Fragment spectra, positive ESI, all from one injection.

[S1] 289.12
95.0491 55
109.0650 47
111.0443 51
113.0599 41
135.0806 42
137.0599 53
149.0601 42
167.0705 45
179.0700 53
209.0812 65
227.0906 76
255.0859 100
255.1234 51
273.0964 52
No formula scored well. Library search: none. Elutes at 3.4 min.

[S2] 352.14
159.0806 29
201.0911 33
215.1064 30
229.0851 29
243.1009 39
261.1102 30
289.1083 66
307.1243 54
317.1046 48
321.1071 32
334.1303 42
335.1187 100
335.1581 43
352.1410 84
No formula scored well. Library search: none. Elutes at 3.3 min.

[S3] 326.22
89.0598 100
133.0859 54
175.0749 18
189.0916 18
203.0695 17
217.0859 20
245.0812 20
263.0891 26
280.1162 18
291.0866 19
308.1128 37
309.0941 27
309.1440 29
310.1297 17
By mass alone: 89.0598 C4H9O2+. No formula scored well. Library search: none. Elutes at 3.2 min.

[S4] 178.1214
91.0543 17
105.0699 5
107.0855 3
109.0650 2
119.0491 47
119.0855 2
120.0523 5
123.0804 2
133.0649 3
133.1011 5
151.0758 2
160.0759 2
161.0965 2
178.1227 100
By mass alone: 133.1011 C10H13+, 107.0855 C8H11+, 105.0699 C8H9+, 91.0543 C7H7+. No formula scored well. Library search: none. Elutes at 3.1 min.

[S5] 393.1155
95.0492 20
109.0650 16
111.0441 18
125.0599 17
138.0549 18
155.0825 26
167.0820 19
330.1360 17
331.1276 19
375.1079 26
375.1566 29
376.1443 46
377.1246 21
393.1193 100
No formula scored well. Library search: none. Elutes at 3.2 min.

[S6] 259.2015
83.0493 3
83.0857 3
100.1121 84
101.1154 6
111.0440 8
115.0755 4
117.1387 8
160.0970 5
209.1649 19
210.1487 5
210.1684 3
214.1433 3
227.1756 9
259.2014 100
By mass alone: 117.1387 C6H17N2+, 100.1121 C6H14N+. No formula scored well. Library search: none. Elutes at 3.2 min.

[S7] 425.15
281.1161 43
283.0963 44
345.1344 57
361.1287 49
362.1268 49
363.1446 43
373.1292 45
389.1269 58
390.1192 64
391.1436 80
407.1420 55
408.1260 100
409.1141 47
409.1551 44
Reads as metal adduct ion. Elutes at 3.2 min.

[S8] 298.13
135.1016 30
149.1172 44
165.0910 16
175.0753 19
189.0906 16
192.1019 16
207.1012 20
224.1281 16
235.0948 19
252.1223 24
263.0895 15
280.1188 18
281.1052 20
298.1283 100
By mass alone: 149.1172 C7H17O3+, 135.1016 C6H15O3+. No formula scored well. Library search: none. Elutes at 3.0 min.

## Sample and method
Source given for the study: environmental samples
Instrument: Q Exactive
Study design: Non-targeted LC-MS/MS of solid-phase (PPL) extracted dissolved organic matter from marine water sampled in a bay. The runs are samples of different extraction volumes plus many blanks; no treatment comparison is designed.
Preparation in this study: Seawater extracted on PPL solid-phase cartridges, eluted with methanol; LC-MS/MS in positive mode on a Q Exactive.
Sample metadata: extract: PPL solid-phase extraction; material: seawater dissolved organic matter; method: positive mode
Title: Marine DOM Hawaii K-Bay Survey
